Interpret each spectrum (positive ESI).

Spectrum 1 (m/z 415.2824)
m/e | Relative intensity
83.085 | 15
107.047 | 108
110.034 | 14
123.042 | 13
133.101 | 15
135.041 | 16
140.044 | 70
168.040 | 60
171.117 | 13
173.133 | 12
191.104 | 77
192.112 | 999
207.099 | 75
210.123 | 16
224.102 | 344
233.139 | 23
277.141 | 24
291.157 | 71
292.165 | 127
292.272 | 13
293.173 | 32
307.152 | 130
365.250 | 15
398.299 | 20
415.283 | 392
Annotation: Ranked ion formulas (unconfirmed): C24H40NaO4+ (score 0.32, explains 85%). Eluted at 11.0 min.

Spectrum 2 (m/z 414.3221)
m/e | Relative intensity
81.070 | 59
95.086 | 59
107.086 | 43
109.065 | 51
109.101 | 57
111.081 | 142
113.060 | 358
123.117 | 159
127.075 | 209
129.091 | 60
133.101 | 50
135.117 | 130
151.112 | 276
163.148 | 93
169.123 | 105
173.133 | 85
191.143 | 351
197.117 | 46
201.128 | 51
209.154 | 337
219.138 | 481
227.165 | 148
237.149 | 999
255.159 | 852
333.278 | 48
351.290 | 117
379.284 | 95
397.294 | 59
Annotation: Ion formula probably C23H44NO5+. Estimated probability 0.57. Eluted at 11.0 min.
Assigned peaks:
397.294 C23H41O5+
379.284 C23H39O4+
351.290 C22H39O3+
333.278 C22H37O2+
255.159 C14H23O4+
227.165 C13H23O3+
219.138 C14H19O2+
209.154 C13H21O2+
201.128 C14H17O+
197.117 C11H17O3+
191.143 C13H19O+
173.133 C13H17+
169.123 C10H17O2+
163.148 C12H19+
133.101 C10H13+
129.091 C7H13O2+
127.075 C7H11O2+
113.060 C6H9O2+
111.081 C7H11O+
109.101 C8H13+
109.065 C7H9O+
107.086 C8H11+
95.086 C7H11+
81.070 C6H9+
Ranked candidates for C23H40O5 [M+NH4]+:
COC(=O)CC(C)CCC1C(C)(O)CCC2C(C)(C)C(OC(C)=O)CCC12C (0.11)
something else (0.89)

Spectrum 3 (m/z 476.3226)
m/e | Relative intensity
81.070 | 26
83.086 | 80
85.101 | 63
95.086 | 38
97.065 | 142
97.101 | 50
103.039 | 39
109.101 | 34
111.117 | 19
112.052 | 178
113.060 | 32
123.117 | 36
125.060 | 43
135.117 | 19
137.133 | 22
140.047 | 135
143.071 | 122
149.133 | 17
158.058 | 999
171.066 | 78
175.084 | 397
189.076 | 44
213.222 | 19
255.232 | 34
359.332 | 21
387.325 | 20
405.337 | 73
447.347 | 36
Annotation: Ion formula probably C24H46NO8+. This scan alone may not settle the call. Estimated probability 0.66. Eluted at 11.1 min.
Assigned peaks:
189.076 C8H13O5+
171.066 C8H11O4+
143.071 C7H11O3+
140.047 C7H8O3+•
125.060 C7H9O2+
97.101 C7H13+
97.065 C6H9O+
85.101 C6H13+
83.086 C6H11+

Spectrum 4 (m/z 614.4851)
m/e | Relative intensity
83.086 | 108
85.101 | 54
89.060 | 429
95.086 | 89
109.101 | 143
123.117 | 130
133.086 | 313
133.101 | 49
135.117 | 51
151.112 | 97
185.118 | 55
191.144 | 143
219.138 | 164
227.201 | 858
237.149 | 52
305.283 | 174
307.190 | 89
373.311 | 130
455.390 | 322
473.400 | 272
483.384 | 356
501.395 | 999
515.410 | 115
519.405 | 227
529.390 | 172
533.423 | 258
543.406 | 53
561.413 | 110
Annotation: The ion is C31H68NO10+. This scan alone may not settle the call. Eluted at 11.1 min.

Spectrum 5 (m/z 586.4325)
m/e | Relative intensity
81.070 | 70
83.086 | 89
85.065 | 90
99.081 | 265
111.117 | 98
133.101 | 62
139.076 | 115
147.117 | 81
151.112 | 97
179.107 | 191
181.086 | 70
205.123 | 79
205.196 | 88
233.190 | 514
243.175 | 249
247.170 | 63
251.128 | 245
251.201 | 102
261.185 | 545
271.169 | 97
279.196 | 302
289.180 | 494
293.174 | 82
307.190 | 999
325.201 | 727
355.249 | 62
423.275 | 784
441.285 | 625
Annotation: Ion formula probably C32H60NO8+. This scan alone may not settle the call. Estimated probability 0.71. Eluted at 11.2 min.
Assigned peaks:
441.285 C24H41O7+
355.249 C20H35O5+
325.201 C18H29O5+
307.190 C18H27O4+
293.174 C17H25O4+
289.180 C18H25O3+
279.196 C17H27O3+
271.169 C18H23O2+
261.185 C17H25O2+
251.201 C16H27O2+
251.128 C14H19O4+
247.170 C16H23O2+
243.175 C17H23O+
233.190 C16H25O+
205.196 C15H25+
205.123 C13H17O2+
181.086 C10H13O3+
179.107 C11H15O2+
147.117 C11H15+
139.076 C8H11O2+
133.101 C10H13+
111.117 C8H15+
99.081 C6H11O+
85.065 C5H9O+
83.086 C6H11+
81.070 C6H9+

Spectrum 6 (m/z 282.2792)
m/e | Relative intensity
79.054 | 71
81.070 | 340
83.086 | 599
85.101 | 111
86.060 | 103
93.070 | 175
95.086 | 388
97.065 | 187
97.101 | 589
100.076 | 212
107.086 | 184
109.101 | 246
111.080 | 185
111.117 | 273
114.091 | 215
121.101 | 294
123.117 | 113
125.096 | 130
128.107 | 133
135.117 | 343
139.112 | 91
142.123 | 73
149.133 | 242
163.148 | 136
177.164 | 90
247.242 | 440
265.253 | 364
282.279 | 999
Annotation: A weak lead: FA 18:1 amide, C18H35NO, [M+H]+. Estimated probability 0.52. Eluted at 11.2 min.
Assigned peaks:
282.279 precursor
265.253 C18H33O+
247.242 C18H31+
149.133 C11H17+
142.123 C8H16NO+
139.112 C9H15O+
128.107 C7H14NO+
125.096 C8H13O+
114.091 C6H12NO+
111.117 C8H15+
111.080 C7H11O+
109.101 C8H13+
107.086 C8H11+
100.076 C5H10NO+
97.101 C7H13+
97.065 C6H9O+
95.086 C7H11+
93.070 C7H9+
86.060 C4H8NO+
85.101 C6H13+
83.086 C6H11+
81.070 C6H9+
79.054 C6H7+

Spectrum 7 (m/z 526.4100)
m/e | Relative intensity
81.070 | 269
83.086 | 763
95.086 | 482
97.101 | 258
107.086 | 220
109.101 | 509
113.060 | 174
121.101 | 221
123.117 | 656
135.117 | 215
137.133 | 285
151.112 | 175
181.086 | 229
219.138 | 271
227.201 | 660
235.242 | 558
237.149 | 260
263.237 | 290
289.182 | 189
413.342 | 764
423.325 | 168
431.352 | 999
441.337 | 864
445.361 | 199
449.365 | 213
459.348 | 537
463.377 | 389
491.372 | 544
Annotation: Ion formula probably C30H56NO6+. Estimated probability 0.57. Eluted at 11.3 min.
Assigned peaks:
491.372 C30H51O5+
463.377 C29H51O4+
459.348 C29H47O4+
441.337 C29H45O3+
431.352 C28H47O3+
423.325 C29H43O2+
413.342 C28H45O2+
263.237 C18H31O+
237.149 C14H21O3+
235.242 C17H31+
227.201 C14H27O2+
219.138 C14H19O2+
181.086 C10H13O3+
137.133 C10H17+
113.060 C6H9O2+
109.101 C8H13+
107.086 C8H11+
97.101 C7H13+
95.086 C7H11+
83.086 C6H11+
81.070 C6H9+

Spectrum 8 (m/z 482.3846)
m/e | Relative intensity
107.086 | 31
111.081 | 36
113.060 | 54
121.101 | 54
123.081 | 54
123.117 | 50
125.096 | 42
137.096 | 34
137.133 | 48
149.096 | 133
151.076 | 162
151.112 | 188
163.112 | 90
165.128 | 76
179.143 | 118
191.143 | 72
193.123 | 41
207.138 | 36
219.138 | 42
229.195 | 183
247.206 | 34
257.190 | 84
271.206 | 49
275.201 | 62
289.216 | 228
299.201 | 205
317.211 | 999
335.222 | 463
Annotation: Ion formula probably C28H52NO5+. Some main peaks are unassigned, so the spectrum may be mixed. Eluted at 11.3 min.

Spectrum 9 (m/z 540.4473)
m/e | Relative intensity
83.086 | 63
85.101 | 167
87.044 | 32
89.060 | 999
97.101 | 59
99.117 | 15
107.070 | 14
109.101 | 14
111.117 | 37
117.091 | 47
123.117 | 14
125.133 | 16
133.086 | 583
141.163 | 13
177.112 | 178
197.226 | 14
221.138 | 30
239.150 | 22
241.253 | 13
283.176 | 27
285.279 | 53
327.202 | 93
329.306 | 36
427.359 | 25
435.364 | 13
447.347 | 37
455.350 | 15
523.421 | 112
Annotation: [M+NH4]+ of C28H58O8; a weak lead is CCCCCCCCCCCCCCOCCOCCOCCOCCOCCOCCOCCO or something close to it. Class: Organooxygen compounds. Estimated probability 0.52. Eluted at 11.3 min.
Assigned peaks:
523.421 C28H59O8+
327.202 C14H31O8+
285.279 C18H37O2+
117.091 C6H13O2+
97.101 C7H13+
85.101 C6H13+
83.086 C6H11+
Ranked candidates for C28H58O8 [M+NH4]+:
CCCCCCCCCCCCCCOCCOCCOCCOCCOCCOCCOCCO (0.52)
something else (0.48)

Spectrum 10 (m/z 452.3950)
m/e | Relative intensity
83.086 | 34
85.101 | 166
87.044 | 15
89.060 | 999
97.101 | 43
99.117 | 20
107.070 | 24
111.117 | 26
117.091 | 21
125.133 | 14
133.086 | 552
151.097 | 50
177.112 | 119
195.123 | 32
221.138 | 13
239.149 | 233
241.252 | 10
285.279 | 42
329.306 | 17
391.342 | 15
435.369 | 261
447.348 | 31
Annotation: [M+NH4]+ of C24H50O6; a weak lead is CCCCCCCCCCCCCCOCCOCCOCCOCCOCCO or something close to it. Class: Organooxygen compounds. Estimated probability 0.54. Eluted at 11.3 min.
Assigned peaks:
435.369 C24H51O6+
239.149 C10H23O6+
97.101 C7H13+
85.101 C6H13+
Ranked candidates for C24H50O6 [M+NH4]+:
CCCCCCCCCCCCCCOCCOCCOCCOCCOCCO (0.54)
something else (0.46)

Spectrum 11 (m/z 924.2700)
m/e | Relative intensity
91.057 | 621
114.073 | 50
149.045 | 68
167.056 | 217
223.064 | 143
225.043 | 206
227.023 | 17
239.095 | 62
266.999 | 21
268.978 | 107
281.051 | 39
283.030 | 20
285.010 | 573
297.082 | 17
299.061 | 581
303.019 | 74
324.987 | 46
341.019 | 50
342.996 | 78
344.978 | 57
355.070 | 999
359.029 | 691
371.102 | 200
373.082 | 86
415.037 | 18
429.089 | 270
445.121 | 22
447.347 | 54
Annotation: Likely siloxane background ion. Estimated probability 0.95. Eluted at 11.3 min.

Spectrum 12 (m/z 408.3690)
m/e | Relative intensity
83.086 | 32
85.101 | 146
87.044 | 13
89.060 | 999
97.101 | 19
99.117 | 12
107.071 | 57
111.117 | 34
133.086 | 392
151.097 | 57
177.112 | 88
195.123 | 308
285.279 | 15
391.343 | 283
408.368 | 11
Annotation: [M+NH4]+ of C22H46O5; a weak lead is 2-[2-[2-(2-tetradecoxyethoxy)ethoxy]ethoxy]ethanol, CCCCCCCCCCCCCCOCCOCCOCCOCCO or something close to it. Estimated probability 0.69. Eluted at 11.4 min.
Assigned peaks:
408.368 precursor
391.343 C22H47O5+
195.123 C8H19O5+
107.071 C4H11O3+
85.101 C6H13+
Ranked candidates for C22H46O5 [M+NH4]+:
2-[2-[2-(2-tetradecoxyethoxy)ethoxy]ethoxy]ethanol, CCCCCCCCCCCCCCOCCOCCOCCOCCO (0.69)
something else (0.31)

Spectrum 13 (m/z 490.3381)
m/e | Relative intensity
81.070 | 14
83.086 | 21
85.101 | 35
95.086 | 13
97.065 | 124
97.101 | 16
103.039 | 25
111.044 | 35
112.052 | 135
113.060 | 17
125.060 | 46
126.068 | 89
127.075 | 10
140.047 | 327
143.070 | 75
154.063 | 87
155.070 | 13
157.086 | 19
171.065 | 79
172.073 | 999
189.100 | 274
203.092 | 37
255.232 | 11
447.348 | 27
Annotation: Fragments with one fitting formula: 143.070 C7H11O3+, 97.065 C6H9O+. Eluted at 11.4 min.

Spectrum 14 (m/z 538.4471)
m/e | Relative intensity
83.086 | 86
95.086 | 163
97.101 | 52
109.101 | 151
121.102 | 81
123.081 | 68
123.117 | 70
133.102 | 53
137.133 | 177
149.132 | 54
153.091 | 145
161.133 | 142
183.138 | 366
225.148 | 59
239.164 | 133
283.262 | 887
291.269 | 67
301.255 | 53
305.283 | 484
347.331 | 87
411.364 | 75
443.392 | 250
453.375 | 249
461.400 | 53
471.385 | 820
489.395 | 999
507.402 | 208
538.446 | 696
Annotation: Likely formula C32H56O5 ([M+NH4]+, ion C32H60NO5+). Estimated probability 0.83. Eluted at 11.4 min.
Assigned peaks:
538.446 precursor
489.395 C31H53O4+
471.385 C31H51O3+
461.400 C30H53O3+
453.375 C31H49O2+
347.331 C24H43O+
305.283 C21H37O+
291.269 C20H35O+
239.164 C14H23O3+
225.148 C13H21O3+
183.138 C11H19O2+
161.133 C12H17+
153.091 C9H13O2+
149.132 C11H17+
137.133 C10H17+
133.102 C10H13+
123.081 C8H11O+
109.101 C8H13+
97.101 C7H13+
95.086 C7H11+
83.086 C6H11+

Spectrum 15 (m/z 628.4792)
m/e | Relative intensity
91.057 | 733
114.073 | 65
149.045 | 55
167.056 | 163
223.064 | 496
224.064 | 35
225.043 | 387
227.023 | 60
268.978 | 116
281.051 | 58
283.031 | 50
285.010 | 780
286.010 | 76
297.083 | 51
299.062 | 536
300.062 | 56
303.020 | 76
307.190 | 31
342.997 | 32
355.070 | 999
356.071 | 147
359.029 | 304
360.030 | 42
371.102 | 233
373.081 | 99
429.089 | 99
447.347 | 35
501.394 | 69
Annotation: Likely formula C35H62O8 ([M+NH4]+, ion C35H66NO8+). Some main peaks are unassigned, so the spectrum may be mixed. Eluted at 11.5 min.

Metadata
Source given for the study: environmental samples
Mass spectrometer: Q Exactive
Sample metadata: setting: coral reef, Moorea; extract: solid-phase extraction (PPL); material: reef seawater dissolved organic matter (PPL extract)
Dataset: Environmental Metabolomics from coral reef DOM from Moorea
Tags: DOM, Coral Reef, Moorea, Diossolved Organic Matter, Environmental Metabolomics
